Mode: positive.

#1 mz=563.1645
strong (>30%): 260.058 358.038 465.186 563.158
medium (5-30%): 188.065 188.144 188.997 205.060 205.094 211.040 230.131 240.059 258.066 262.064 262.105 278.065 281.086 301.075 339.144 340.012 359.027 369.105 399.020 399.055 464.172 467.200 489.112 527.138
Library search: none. Formula candidates: C22H32N2O13P+, score 0.16. Precursor loses H3PO4 to 465.186. RT = 1.0 min

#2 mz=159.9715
strong (>30%): 97.970 [C3NOS+ (CH2O3 lost)] 141.960 [C4NO3S+ (H2O lost)] 143.109
medium (5-30%): 113.961 138.987
Best ion formula, uncertain: C4H2NO4S+. This scan alone may not settle the call. RT = 1.1 min

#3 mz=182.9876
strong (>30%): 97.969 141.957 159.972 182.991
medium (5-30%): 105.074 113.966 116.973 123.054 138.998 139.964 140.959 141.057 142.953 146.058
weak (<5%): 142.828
Likely inorganic or metal-containing ion. RT = 1.1 min

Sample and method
Sample origin: Homo sapiens
Instrument: maXis
Preparation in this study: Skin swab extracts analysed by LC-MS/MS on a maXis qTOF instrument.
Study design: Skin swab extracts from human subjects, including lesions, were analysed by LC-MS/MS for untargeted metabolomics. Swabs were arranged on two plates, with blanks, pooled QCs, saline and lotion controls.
Sample metadata: material: skin swab extract
Project: skin swabs
Repository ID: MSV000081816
